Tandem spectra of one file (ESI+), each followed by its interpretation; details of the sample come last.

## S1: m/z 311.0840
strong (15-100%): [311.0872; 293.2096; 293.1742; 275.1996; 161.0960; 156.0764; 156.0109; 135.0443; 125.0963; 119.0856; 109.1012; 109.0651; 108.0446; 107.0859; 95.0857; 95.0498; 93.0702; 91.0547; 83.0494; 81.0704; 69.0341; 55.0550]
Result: By mass alone: 156.0764 C6H10N3O2+, 119.0856 C9H11+, 109.1012 C8H13+, 109.0651 C7H9O+, 108.0446 C6H6NO+, 107.0859 C8H11+, 95.0857 C7H11+, 93.0702 C7H9+, 91.0547 C7H7+, 83.0494 C5H7O+. Often a marker: 91.0547 (benzyl or tropylium); isomers are possible. RT = 261 s

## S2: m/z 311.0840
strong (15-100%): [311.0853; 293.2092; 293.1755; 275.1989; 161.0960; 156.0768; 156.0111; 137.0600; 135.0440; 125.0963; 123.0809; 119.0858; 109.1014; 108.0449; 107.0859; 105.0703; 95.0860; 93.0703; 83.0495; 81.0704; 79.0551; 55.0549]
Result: By mass alone: 119.0858 C9H11+, 109.1014 C8H13+, 108.0449 C6H6NO+, 107.0859 C8H11+, 105.0703 C8H9+, 95.0860 C7H11+, 93.0703 C7H9+, 83.0495 C5H7O+, 81.0704 C6H9+. RT = 262 s

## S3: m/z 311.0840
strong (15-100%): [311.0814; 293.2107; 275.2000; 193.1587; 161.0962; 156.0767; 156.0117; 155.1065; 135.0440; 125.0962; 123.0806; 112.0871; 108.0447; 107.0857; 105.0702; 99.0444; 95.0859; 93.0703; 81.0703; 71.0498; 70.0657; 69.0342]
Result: By mass alone: 108.0447 C6H6NO+, 107.0857 C8H11+, 105.0702 C8H9+, 99.0444 C5H7O2+, 95.0859 C7H11+, 93.0703 C7H9+, 81.0703 C6H9+. RT = 257 s

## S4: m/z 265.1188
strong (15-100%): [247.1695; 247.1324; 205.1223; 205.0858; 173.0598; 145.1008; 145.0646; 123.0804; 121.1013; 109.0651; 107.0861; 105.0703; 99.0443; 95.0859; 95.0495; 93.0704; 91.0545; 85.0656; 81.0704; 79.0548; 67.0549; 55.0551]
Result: Tentative composition C13H17N2O4+. (p = 0.60). RT = 256 s.
Peak assignments: m/z 205.0858 C12H13O3+ loss of CH4N2O; m/z 173.0598 C11H9O2+ loss of C2H8N2O2; m/z 145.1008 C11H13+ loss of C2H4N2O4; m/z 145.0646 C10H9O+ loss of C3H8N2O3; m/z 123.0804 C8H11O+ loss of C5H6N2O3; m/z 121.1013 C9H13+ loss of C4H4N2O4; m/z 109.0651 C7H9O+ loss of C6H8N2O3; m/z 107.0861 C8H11+ loss of C5H6N2O4; m/z 105.0703 C8H9+ loss of C5H8N2O4; m/z 99.0443 C5H7O2+ loss of C8H10N2O2; m/z 95.0859 C7H11+ loss of C6H6N2O4; m/z 95.0495 C6H7O+ loss of C7H10N2O3; m/z 93.0704 C7H9+ loss of C6H8N2O4; m/z 91.0545 C7H7+ loss of C6H10N2O4; m/z 85.0656 C5H9O+ loss of C8H8N2O3; m/z 81.0704 C6H9+ loss of C7H8N2O4; m/z 79.0548 C6H7+ loss of C7H10N2O4; m/z 67.0549 C5H7+ loss of C8H10N2O4; m/z 55.0551 C4H7+

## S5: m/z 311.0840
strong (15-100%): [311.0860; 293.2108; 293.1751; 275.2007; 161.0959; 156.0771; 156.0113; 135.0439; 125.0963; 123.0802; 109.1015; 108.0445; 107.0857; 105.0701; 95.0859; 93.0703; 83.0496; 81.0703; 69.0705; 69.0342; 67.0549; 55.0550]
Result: By mass alone: 109.1015 C8H13+, 108.0445 C6H6NO+, 107.0857 C8H11+, 105.0701 C8H9+, 95.0859 C7H11+, 93.0703 C7H9+, 83.0496 C5H7O+, 81.0703 C6H9+. RT = 260 s

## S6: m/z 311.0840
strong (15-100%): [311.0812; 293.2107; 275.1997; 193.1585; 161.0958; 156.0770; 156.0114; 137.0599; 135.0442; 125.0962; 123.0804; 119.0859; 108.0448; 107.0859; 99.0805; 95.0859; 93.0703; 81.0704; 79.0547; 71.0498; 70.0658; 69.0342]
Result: By mass alone: 119.0859 C9H11+, 108.0448 C6H6NO+, 107.0859 C8H11+, 99.0805 C6H11O+, 95.0859 C7H11+, 93.0703 C7H9+, 79.0547 C6H7+. RT = 257 s

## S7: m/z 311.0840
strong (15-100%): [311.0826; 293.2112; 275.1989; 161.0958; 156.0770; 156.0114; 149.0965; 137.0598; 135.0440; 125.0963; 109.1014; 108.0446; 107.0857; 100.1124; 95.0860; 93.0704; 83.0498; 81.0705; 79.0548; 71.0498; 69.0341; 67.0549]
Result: By mass alone: 109.1014 C8H13+, 108.0446 C6H6NO+, 107.0857 C8H11+, 100.1124 C6H14N+, 95.0860 C7H11+. RT = 262 s

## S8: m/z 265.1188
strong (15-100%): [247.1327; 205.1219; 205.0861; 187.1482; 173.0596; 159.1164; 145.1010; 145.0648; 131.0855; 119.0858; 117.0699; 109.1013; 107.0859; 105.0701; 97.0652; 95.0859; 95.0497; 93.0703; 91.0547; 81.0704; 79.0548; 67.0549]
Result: Tentative composition C13H17N2O4+. (p = 0.60). RT = 259 s.
Peak assignments: m/z 205.0861 C12H13O3+ loss of CH4N2O; m/z 173.0596 C11H9O2+ loss of C2H8N2O2; m/z 159.1164 C12H15+ loss of CH2N2O4; m/z 145.1010 C11H13+ loss of C2H4N2O4; m/z 145.0648 C10H9O+ loss of C3H8N2O3; m/z 131.0855 C10H11+ loss of C3H6N2O4; m/z 119.0858 C9H11+ loss of C4H6N2O4; m/z 117.0699 C9H9+ loss of C4H8N2O4; m/z 109.1013 C8H13+ loss of C5H4N2O4; m/z 107.0859 C8H11+ loss of C5H6N2O4; m/z 105.0701 C8H9+ loss of C5H8N2O4; m/z 97.0652 C6H9O+ loss of C7H8N2O3; m/z 95.0859 C7H11+ loss of C6H6N2O4; m/z 95.0497 C6H7O+ loss of C7H10N2O3; m/z 93.0703 C7H9+ loss of C6H8N2O4; m/z 91.0547 C7H7+ loss of C6H10N2O4; m/z 81.0704 C6H9+ loss of C7H8N2O4; m/z 79.0548 C6H7+ loss of C7H10N2O4; m/z 67.0549 C5H7+ loss of C8H10N2O4

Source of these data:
Source given for the study: chemicals
MS platform: Q Exactive Plus
Preparation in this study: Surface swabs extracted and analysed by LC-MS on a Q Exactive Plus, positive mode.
This injection: method: positive mode, Q Exactive Plus; door handle site: B; material: surface swab; setting: door handle
Title: 06242021-swab-project- -run-by
MassIVE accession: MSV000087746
